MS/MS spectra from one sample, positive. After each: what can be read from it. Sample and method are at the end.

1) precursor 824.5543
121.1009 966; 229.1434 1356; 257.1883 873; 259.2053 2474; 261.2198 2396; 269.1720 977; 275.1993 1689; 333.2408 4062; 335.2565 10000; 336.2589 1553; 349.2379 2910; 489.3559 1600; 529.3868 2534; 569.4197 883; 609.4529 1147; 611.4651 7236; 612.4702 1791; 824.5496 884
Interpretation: No annotation. RT = 12.5 min

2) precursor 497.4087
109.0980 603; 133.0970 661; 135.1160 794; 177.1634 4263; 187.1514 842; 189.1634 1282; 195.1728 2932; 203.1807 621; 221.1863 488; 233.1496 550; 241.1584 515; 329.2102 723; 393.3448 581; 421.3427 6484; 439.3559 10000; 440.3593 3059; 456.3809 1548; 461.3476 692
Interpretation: Best ion formula, uncertain: C32H53N2O2+. Another ion of the same compound would help confirm this. RT = 13.3 min.
Assigned peaks: 456.3809 = C30H50NO2+ (C2H3N lost); 439.3559 = C30H47O2+ (C2H6N2 lost); 421.3427 = C30H45O+ (C2H8N2O lost); 393.3448 = C24H45N2O2+; 241.1584 = C17H21O+; 195.1728 = C13H23O+; 189.1634 = C14H21+; 177.1634 = C13H21+; 135.1160 = C10H15+

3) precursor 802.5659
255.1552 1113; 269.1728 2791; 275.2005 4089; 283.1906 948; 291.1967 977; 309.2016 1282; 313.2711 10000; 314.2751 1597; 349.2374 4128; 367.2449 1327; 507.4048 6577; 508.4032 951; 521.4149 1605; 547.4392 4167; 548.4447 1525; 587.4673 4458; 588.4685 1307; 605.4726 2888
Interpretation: Best ion formula, uncertain: C43H80NO12+. RT = 13.0 min.
Assigned peaks: 605.4726 = C37H65O6+; 521.4149 = C32H57O5+; 507.4048 = C31H55O5+; 367.2449 = C21H35O5+; 349.2374 = C21H33O4+; 313.2711 = C19H37O3+; 283.1906 = C16H27O4+; 275.2005 = C18H27O2+; 269.1728 = C15H25O4+

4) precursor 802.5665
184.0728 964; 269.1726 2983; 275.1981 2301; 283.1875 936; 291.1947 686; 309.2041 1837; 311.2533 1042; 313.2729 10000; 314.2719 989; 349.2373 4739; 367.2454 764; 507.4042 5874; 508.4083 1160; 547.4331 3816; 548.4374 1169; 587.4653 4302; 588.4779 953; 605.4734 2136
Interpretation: Best ion formula, uncertain: C43H80NO12+. RT = 12.9 min.
Assigned peaks: 605.4734 = C37H65O6+; 588.4779 = C33H66NO7+; 547.4331 = C34H59O5+; 507.4042 = C31H55O5+; 367.2454 = C21H35O5+; 349.2373 = C21H33O4+; 313.2729 = C19H37O3+; 309.2041 = C18H29O4+; 291.1947 = C18H27O3+; 275.1981 = C18H27O2+; 269.1726 = C15H25O4+

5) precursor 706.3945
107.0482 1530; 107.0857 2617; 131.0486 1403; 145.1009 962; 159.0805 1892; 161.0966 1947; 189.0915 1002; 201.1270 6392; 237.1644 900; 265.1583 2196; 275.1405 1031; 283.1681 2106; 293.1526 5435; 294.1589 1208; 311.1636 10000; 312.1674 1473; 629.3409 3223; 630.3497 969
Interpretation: Ranked ion formulas (unconfirmed): C41H56NO9+ 0.12. Fragments with one fitting formula: 145.1009 C11H13+, 107.0857 C8H11+. RT = 12.9 min

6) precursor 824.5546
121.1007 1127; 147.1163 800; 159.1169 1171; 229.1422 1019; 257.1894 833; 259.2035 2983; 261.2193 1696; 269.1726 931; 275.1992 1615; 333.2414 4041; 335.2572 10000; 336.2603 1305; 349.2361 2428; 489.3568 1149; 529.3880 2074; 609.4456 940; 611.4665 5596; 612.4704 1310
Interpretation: Fragments with one fitting formula: 159.1169 C12H15+, 147.1163 C11H15+. RT = 12.4 min

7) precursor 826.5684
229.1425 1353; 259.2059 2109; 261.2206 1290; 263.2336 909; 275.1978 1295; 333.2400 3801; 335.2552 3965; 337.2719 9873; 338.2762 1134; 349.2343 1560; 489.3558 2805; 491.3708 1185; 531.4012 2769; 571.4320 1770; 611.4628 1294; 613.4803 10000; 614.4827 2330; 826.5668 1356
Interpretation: Unassigned. RT = 13.2 min

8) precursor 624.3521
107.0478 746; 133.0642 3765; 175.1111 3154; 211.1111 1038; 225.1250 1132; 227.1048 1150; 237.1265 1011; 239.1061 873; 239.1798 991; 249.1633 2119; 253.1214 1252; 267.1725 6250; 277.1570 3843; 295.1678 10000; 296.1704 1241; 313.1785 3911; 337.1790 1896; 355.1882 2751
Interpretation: Ranked ion formulas (unconfirmed): C36H50NO8+ 0.25. RT = 12.5 min

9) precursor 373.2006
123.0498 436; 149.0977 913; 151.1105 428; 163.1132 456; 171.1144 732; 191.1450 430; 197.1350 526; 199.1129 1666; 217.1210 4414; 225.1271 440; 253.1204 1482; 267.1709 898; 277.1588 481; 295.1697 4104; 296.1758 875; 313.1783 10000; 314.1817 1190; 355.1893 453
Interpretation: Likely formula C22H28O5 ([M+H]+, ion C22H29O5+). RT = 13.0 min.
Assigned peaks: 355.1893 = C22H27O4+ (H2O lost); 313.1783 = C20H25O3+ (C2H4O2 lost); 295.1697 = C20H23O2+ (C2H6O3 lost); 277.1588 = C20H21O+ (C2H8O4 lost); 253.1204 = C17H17O2+; 225.1271 = C16H17O+; 217.1210 = C14H17O2+; 151.1105 = C10H15O+

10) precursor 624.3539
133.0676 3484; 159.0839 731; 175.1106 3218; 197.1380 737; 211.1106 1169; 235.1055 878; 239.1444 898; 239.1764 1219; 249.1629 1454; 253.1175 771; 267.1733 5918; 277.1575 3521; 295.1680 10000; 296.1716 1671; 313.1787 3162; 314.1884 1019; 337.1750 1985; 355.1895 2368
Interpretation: Unassigned. RT = 12.6 min

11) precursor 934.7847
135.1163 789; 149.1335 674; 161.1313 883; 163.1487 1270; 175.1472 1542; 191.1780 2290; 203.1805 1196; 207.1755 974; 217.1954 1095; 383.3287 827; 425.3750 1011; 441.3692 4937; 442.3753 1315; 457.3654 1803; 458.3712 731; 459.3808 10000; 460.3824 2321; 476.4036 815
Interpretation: Fragments with one fitting formula: 161.1313 C12H17+, 135.1163 C10H15+. RT = 12.7 min

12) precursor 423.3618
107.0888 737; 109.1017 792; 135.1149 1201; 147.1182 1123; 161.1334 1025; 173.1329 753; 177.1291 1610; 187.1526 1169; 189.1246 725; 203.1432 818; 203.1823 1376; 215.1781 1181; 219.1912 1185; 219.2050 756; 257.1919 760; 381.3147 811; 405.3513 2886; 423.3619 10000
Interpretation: Composition C30H47O+; not identified further. RT = 12.8 min

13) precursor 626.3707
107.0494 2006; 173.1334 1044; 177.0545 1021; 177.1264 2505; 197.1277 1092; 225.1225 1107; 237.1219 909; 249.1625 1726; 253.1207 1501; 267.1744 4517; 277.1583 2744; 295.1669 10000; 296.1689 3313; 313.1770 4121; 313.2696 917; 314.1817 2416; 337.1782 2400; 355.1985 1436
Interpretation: Best ion formula, uncertain: C36H52NO8+. RT = 13.2 min.
Assigned peaks: 355.1985 = C18H29NO6+•; 337.1782 = C22H25O3+; 314.1817 = C12H28NO8+; 313.1770 = C20H25O3+; 295.1669 = C20H23O2+; 277.1583 = C20H21O+; 267.1744 = C19H23O+; 253.1207 = C17H17O2+; 249.1625 = C19H21+; 177.1264 = C12H17O+; 177.0545 = C10H9O3+; 107.0494 = C7H7O+

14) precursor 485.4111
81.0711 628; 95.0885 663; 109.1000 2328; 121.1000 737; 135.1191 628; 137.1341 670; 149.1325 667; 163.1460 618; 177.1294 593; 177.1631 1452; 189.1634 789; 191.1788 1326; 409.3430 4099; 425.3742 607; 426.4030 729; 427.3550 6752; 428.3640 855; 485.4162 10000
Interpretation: Ranked ion formulas (unconfirmed): C31H53N2O2+ 0.18. Fragments with one fitting formula: 149.1325 C11H17+, 109.1000 C8H13+. RT = 12.5 min

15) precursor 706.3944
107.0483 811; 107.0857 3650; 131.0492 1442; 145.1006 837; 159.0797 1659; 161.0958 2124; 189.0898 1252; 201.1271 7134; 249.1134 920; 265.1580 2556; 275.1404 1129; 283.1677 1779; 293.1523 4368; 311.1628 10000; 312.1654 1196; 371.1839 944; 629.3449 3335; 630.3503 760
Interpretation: Ranked ion formulas (unconfirmed): C41H56NO9+ 0.10. Fragments with one fitting formula: 145.1006 C11H13+, 107.0857 C8H11+. RT = 13.0 min

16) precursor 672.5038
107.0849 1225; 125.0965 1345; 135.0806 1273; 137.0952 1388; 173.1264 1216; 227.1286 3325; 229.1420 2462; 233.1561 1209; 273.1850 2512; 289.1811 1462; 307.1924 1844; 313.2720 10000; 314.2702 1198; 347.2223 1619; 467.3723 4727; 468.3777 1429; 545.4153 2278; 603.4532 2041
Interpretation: Fragments with one fitting formula: 135.0806 C9H11O+, 125.0965 C8H13O+, 107.0849 C8H11+. RT = 13.0 min

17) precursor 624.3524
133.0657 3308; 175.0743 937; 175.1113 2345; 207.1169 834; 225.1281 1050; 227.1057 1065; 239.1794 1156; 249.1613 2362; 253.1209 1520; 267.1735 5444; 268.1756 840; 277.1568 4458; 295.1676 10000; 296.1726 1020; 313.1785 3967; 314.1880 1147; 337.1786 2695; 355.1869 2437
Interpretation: Unknown. RT = 12.6 min

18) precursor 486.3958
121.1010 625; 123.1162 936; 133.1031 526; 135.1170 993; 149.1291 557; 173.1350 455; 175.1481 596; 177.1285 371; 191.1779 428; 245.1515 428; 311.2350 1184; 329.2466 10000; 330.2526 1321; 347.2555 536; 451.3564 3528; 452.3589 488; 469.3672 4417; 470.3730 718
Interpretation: Likely formula C31H48O3 ([M+NH4]+, ion C31H52NO3+). RT = 13.2 min.
Assigned peaks: 469.3672 = C31H49O3+ (NH3 lost); 451.3564 = C31H47O2+ (H2O + NH3 lost); 347.2555 = C22H35O3+; 329.2466 = C22H33O2+; 311.2350 = C22H31O+; 245.1515 = C16H21O2+; 191.1779 = C14H23+; 175.1481 = C13H19+; 135.1170 = C10H15+; 123.1162 = C9H15+

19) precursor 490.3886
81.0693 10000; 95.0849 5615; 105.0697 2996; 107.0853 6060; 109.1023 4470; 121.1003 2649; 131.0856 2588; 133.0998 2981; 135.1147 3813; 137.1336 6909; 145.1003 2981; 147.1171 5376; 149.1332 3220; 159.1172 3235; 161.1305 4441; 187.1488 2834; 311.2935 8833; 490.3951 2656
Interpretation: Best ion formula, uncertain: C30H52NO4+. RT = 13.0 min.
Assigned peaks: 311.2935 = C20H39O2+; 159.1172 = C12H15+; 147.1171 = C11H15+; 145.1003 = C11H13+; 131.0856 = C10H11+; 107.0853 = C8H11+; 105.0697 = C8H9+; 95.0849 = C7H11+; 81.0693 = C6H9+

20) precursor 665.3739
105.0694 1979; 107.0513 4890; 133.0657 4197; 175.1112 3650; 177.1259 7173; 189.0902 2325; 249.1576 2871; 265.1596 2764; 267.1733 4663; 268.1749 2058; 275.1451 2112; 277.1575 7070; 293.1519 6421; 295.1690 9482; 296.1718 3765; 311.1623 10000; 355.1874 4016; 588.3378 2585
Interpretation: Fragments with one fitting formula: 105.0694 C8H9+. RT = 12.8 min

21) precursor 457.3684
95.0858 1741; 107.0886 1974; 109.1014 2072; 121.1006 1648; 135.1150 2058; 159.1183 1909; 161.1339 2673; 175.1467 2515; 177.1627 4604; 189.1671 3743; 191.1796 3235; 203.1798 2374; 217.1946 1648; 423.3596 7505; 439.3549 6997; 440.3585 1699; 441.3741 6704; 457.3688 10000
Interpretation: Composition C30H49O3+; not identified further. RT = 12.8 min

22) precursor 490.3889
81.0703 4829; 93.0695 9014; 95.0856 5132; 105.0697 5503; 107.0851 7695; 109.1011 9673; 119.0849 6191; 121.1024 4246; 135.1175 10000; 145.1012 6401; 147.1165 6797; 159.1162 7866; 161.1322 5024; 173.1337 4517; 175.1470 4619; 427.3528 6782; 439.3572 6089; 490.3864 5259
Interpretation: Likely formula C30H48O4 ([M+NH4]+, ion C30H52NO4+). RT = 12.5 min.
Assigned peaks: 490.3864 = C30H52NO4+ precursor; 427.3528 = C29H47O2+ (CH5NO2 lost); 175.1470 = C13H19+; 161.1322 = C12H17+; 159.1162 = C12H15+; 147.1165 = C11H15+; 145.1012 = C11H13+; 119.0849 = C9H11+; 109.1011 = C8H13+; 107.0851 = C8H11+; 105.0697 = C8H9+; 95.0856 = C7H11+; 93.0695 = C7H9+; 81.0703 = C6H9+

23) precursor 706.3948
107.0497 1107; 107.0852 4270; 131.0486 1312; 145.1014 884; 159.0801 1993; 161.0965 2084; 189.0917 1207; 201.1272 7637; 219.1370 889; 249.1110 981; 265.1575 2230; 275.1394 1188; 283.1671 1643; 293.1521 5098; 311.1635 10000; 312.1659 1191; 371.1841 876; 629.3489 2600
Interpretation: Ranked ion formulas (unconfirmed): C41H56NO9+ 0.19. Fragments with one fitting formula: 145.1014 C11H13+, 107.0852 C8H11+, 107.0497 C7H7O+. RT = 13.1 min

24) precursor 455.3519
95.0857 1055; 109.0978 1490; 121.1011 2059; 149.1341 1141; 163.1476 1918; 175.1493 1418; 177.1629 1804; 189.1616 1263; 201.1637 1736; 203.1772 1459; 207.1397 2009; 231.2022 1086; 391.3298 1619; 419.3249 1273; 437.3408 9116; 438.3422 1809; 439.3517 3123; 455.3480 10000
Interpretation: Composition C30H47O3+; not identified further. A better scan would help confirm this. RT = 12.7 min

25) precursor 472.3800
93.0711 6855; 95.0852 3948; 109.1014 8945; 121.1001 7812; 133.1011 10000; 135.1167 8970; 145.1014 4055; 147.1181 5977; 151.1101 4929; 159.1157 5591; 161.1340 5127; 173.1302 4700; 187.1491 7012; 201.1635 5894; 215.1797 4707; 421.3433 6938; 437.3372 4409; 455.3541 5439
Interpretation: Likely formula C30H46O3 ([M+NH4]+, ion C30H50NO3+). A better scan would help confirm this. RT = 13.1 min.
Assigned peaks: 437.3372 = C30H45O2+ (H2O + NH3 lost); 215.1797 = C16H23+; 201.1635 = C15H21+; 159.1157 = C12H15+; 145.1014 = C11H13+; 135.1167 = C10H15+; 109.1014 = C8H13+; 95.0852 = C7H11+

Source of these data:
Source given for the study: eudicotyledons
Acquired on: Maxis II q-TOF
Preparation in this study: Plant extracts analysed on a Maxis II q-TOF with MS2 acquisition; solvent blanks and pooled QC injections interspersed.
Data set: Various plant parts
